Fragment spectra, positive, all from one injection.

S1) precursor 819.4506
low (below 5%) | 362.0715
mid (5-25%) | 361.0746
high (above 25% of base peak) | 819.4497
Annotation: Likely formula C42H68O14 ([M+Na]+, ion C42H68NaO14+). Likely class: Prenol lipids. Confidence 0.98. Retention time: 5.9 min.
Candidates for C42H68O14 [M+Na]+, with the chance of each: Soyasaponin III, CC1(C)CC(O)C2(C)CCC3(C)C(=CCC4C5(C)CCC(OC6OC(C(=O)O)C(O)C(O)C6OC6OC(CO)C(O)C(O)C6O)C(C)(CO)C5CCC43C)C2C1, p=44% | CC1(C)CC2C3=CCC4C5(C)CCC(OC6OC(C(=O)O)C(O)C(O)C6OC6OC(CO)C(O)C(O)C6O)C(C)(CO)C5CCC4(C)C3(C)CCC2(C)CC1O, p=6% | CC1(C)CCC2(C(=O)O)CCC3(C)C(CCC4C5(C)CCCC(C)(OC6OC(C(=O)O)C(O)C(O)C6OC6OC(CO)C(O)C(O)C6O)C5CCC43C)C2(C)C1, p=5% | not listed, p=45%

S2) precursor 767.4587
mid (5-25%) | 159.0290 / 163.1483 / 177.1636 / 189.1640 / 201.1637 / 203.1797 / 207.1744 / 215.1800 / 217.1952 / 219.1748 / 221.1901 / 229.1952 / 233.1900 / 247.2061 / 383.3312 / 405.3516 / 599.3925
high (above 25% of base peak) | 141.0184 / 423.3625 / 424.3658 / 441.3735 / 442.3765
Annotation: [M+H]+ of C41H66O13; probably Soyasaponin IV, CC1(C)CC(O)C2(C)CCC3(C)C(=CCC4C5(C)CCC(OC6OC(C(=O)O)C(O)C(O)C6OC6OCC(O)C(O)C6O)C(C)(CO)C5CCC43C)C2C1 or a near isomer. Confidence 0.85. Retention time: 5.9 min.
Candidates for C41H66O13 [M+H]+, with the chance of each: Soyasaponin IV, CC1(C)CC(O)C2(C)CCC3(C)C(=CCC4C5(C)CCC(OC6OC(C(=O)O)C(O)C(O)C6OC6OCC(O)C(O)C6O)C(C)(CO)C5CCC43C)C2C1, p=31% | CC1(C)CC(O)C2(C)CCC3(C)C(=CCC4C5(C)CCC(OC6OC(C(=O)O)C(O)C(O)C6OC6OC(CO)C(O)C6O)C(C)(CO)C5CCC43C)C2C1, p=5% | not listed, p=64%

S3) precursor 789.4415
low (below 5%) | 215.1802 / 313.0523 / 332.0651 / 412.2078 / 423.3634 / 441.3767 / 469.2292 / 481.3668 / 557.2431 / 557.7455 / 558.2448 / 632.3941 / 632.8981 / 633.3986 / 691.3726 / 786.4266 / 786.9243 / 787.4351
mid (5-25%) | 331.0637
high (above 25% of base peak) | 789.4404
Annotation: [M+Na]+ of C41H66O13; probably Soyasaponin IV, CC1(C)CC(O)C2(C)CCC3(C)C(=CCC4C5(C)CCC(OC6OC(C(=O)O)C(O)C(O)C6OC6OCC(O)C(O)C6O)C(C)(CO)C5CCC43C)C2C1 or a near isomer. Confidence 0.74. Retention time: 5.9 min.
Candidates for C41H66O13 [M+Na]+, with the chance of each: Soyasaponin IV, CC1(C)CC(O)C2(C)CCC3(C)C(=CCC4C5(C)CCC(OC6OC(C(=O)O)C(O)C(O)C6OC6OCC(O)C(O)C6O)C(C)(CO)C5CCC43C)C2C1, p=32% | CC1(C)CC(O)C2(C)CCC3(C)C(=CCC4C5(C)CCC(OC6OC(C(=O)O)C(O)C(O)C6OC6OC(CO)C(O)C6O)C(C)(CO)C5CCC43C)C2C1, p=4% | not listed, p=64%

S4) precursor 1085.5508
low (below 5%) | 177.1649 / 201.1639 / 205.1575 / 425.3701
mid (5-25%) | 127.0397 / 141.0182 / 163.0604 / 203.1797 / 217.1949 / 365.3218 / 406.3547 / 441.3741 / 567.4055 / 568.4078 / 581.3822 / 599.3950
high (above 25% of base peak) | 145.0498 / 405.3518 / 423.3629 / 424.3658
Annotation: [M+H]+ of C54H84O22; probably CC1=C(O)C(=O)CC(OC2CC(C)(C)CC3C4=CCC5C6(C)CCC(OC7OC(C(=O)O)C(O)C(O)C7OC7OC(CO)C(O)C(O)C7OC7OC(CO)C(O)C(O)C7O)C(C)(CO)C6CCC5(C)C4(C)CCC23C)O1 or a near isomer. Likely class: Prenol lipids. Confidence 0.70. Retention time: 6.0 min.
Candidates for C54H84O22 [M+H]+, with the chance of each: CC1=C(O)C(=O)CC(OC2CC(C)(C)CC3C4=CCC5C6(C)CCC(OC7OC(C(=O)O)C(O)C(O)C7OC7OC(CO)C(O)C(O)C7OC7OC(CO)C(O)C(O)C7O)C(C)(CO)C6CCC5(C)C4(C)CCC23C)O1, p=70% | CC1=C(O)C(=O)CC(OC23CCC(C)(C)CC2C2=CCC4C5(C)CCC(OC6OC(C(=O)O)C(O)C(O)C6OC6OC(CO)C(O)C(O)C6OC6OC(CO)C(O)C(O)C6O)C(C)(CO)C5CCC4(C)C2(C)CC3C)O1, p=7% | not listed, p=23%

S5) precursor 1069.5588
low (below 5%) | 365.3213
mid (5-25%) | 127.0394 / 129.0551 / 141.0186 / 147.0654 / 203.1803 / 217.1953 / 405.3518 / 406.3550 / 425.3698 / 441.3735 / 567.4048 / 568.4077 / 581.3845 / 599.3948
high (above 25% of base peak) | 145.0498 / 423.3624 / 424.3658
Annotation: [M+H]+ of C54H84O21; probably Soyasaponin bg, CC1=C(O)C(=O)CC(OC2CC(C)(C)CC3C4=CCC5C6(C)CCC(OC7OC(C(=O)O)C(O)C(O)C7OC7OC(CO)C(O)C(O)C7OC7OC(C)C(O)C(O)C7O)C(C)(CO)C6CCC5(C)C4(C)CCC23C)O1 or a near isomer. Confidence 0.72. Retention time: 6.1 min.
Candidates for C54H84O21 [M+H]+, with the chance of each: Soyasaponin bg, CC1=C(O)C(=O)CC(OC2CC(C)(C)CC3C4=CCC5C6(C)CCC(OC7OC(C(=O)O)C(O)C(O)C7OC7OC(CO)C(O)C(O)C7OC7OC(C)C(O)C(O)C7O)C(C)(CO)C6CCC5(C)C4(C)CCC23C)O1, p=72% | not listed, p=28%

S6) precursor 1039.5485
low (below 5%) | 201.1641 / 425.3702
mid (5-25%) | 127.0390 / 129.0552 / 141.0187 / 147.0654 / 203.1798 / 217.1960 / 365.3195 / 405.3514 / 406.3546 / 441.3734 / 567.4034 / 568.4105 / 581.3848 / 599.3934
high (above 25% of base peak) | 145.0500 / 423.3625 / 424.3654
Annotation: [M+H]+ of C53H82O20; probably 3-Rha(1-2)Ara(1-2)GluA-22-DDMP Soyasaponenol B (NMR), CC1=C(O)C(=O)CC(OC2CC(C)(C)CC3C4=CCC5C6(C)CCC(OC7OC(C(=O)O)C(O)C(O)C7OC7OCC(O)C(O)C7OC7OC(C)C(O)C(O)C7O)C(C)(CO)C6CCC5(C)C4(C)CCC23C)O1 or a near isomer. Likely class: Organooxygen compounds. Confidence 0.80. Retention time: 6.2 min.
Candidates for C53H82O20 [M+H]+, with the chance of each: 3-Rha(1-2)Ara(1-2)GluA-22-DDMP Soyasaponenol B (NMR), CC1=C(O)C(=O)CC(OC2CC(C)(C)CC3C4=CCC5C6(C)CCC(OC7OC(C(=O)O)C(O)C(O)C7OC7OCC(O)C(O)C7OC7OC(C)C(O)C(O)C7O)C(C)(CO)C6CCC5(C)C4(C)CCC23C)O1, p=80% | not listed, p=20%

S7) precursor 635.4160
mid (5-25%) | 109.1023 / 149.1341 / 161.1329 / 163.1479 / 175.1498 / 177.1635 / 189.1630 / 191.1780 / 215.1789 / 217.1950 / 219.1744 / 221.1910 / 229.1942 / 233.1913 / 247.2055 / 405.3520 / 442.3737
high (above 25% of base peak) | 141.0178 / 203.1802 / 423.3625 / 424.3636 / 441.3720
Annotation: Main product ions: 441.3720 C30H49O2+, 423.3625 C30H47O+, 141.0178 C6H5O4+. Likely formula C36H58O9 ([M+H]+, ion C36H59O9+). Confidence 0.86. Retention time: 6.2 min.
Candidates for C36H58O9 [M+H]+, with the chance of each: soyasapogenol B 3-O-beta-glucuronide, CC1(C)CC(O)C2(C)CCC3(C)C(=CCC4C5(C)CCC(OC6OC(C(=O)O)C(O)C(O)C6O)C(C)(CO)C5CCC43C)C2C1, p=17% | not listed, p=83%

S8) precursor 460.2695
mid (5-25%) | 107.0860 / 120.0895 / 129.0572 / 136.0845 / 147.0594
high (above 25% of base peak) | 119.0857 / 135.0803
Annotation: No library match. Formula: undetermined. Fragments with one fitting formula: 119.0857 C9H11+, 107.0860 C8H11+. Retention time: 6.3 min.

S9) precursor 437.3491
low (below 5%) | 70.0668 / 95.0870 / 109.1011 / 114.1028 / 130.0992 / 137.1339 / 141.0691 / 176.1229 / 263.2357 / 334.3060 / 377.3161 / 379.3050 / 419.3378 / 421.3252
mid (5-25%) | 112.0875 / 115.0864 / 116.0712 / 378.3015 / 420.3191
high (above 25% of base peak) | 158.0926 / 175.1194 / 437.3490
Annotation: Tentatively the lipid FA 18:2 amide of arginine (C24H44N4O3, [M+H]+). Confidence 0.50. Retention time: 6.6 min.

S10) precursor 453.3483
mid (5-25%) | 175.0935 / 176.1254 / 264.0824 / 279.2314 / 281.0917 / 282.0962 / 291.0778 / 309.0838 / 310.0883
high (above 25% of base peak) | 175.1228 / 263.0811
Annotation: Tentative composition C29H45N2O2+. This scan alone may not settle the call. Confidence 0.80. Retention time: 6.9 min.

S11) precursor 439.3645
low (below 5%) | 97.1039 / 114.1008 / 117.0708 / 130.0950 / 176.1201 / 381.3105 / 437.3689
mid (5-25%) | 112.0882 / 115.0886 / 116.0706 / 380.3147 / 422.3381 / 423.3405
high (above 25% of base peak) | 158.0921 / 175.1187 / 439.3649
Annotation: Main product ions: 422.3381 C24H44N3O3+, 175.1187 C6H15N4O2+, 158.0921 C6H12N3O2+, 116.0706 C5H10NO2+. Tentatively the lipid FA 18:1 amide of arginine (C24H46N4O3, [M+H]+). Confidence 0.50. Retention time: 7.0 min.

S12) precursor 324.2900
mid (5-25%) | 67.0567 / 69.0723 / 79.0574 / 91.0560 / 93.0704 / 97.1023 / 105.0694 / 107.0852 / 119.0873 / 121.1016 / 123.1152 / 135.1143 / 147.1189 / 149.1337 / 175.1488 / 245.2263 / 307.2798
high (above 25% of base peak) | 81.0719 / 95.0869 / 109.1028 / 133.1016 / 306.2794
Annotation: Composition C20H38NO2+; not identified further. This scan alone may not settle the call. Retention time: 7.7 min.

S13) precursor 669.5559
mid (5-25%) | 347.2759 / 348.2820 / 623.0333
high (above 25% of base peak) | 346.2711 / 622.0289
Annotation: Tentative composition C40H74N2NaO4+. Some main peaks are unassigned, so the spectrum may be mixed. Retention time: 7.7 min.

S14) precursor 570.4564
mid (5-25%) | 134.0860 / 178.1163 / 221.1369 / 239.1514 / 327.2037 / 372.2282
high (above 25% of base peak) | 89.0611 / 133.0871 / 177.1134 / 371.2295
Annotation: Composition C29H64NO9+; not identified further. This scan alone may not settle the call. Retention time: 8.1 min.

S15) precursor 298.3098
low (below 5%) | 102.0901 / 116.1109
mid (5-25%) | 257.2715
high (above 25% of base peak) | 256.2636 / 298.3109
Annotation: Likely formula C19H39NO ([M+H]+, ion C19H40NO+). Likely class: Fatty Acyls. Confidence 0.99. Retention time: 9.2 min.
Candidates for C19H39NO [M+H]+, with the chance of each: Hexadecanoic acid propylamide, CCCCCCCCCCCCCCCC(=O)NCCC, p=15% | Palmitoylisopropylamide, CCCCCCCCCCCCCCCC(=O)NC(C)C, p=9% | not listed, p=76%

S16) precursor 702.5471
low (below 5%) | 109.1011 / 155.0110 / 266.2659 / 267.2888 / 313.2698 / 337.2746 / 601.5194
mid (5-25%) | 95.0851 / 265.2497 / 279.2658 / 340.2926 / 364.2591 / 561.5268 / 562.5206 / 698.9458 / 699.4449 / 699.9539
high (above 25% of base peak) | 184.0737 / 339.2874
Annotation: Tentative composition C39H77NO7P+. This scan alone may not settle the call. Retention time: 10.0 min.

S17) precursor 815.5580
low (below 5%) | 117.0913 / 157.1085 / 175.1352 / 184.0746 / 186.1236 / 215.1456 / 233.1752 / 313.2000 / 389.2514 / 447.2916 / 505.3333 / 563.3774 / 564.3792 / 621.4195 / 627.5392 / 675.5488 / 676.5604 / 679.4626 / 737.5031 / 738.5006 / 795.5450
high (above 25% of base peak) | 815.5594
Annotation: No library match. Formula: undetermined. Fragments with one fitting formula: 157.1085 C6H13N4O+, 117.0913 C6H13O2+. Retention time: 10.3 min.

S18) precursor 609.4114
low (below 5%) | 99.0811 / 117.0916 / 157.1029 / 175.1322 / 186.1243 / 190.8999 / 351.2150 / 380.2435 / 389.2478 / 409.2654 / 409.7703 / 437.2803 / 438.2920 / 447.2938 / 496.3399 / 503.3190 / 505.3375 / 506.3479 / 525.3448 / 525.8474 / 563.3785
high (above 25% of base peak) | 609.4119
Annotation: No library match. Formula: undetermined. Fragments with one fitting formula: 117.0916 C6H13O2+, 99.0811 C6H11O+. Retention time: 10.9 min.

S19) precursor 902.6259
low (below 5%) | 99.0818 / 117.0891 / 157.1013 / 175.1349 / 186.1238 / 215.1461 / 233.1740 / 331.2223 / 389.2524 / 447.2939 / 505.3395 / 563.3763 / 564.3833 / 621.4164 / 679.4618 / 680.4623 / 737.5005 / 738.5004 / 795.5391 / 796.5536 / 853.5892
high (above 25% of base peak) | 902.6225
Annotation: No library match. Formula: undetermined. Fragments with one fitting formula: 157.1013 C12H13+. Retention time: 10.9 min.

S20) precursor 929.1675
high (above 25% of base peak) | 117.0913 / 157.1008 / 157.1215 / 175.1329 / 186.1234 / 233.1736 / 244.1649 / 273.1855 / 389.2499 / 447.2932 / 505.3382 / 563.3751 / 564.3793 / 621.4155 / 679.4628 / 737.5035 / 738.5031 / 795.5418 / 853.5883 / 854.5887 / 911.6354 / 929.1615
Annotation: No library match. Formula: undetermined. Fragments with one fitting formula: 157.1008 C12H13+, 117.0913 C6H13O2+. Retention time: 11.2 min.

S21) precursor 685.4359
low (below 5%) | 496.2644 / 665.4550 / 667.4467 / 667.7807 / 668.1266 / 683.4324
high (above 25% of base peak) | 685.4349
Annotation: Tentative composition C42H63NaO4P+. Another ion of the same compound would help confirm this. Retention time: 11.8 min.

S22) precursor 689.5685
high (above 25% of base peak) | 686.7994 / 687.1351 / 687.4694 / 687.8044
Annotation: Tentative composition C41H78NaO6+. Some main peaks are unassigned, so the spectrum may be mixed. Retention time: 12.0 min.

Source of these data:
Source given for the study: food metagenome
Acquired on: maXis
Run details: extract: ethanol-water (19:1); setting: solid material, frozen; food category: food_source_plant; material: Miso_fermented_soybean_paste; method: C18 reverse phase UHPLC, ESI positive, Bruker maXis impact HD
Data set: GFOP - Food - Beverage - Data set 1
MassIVE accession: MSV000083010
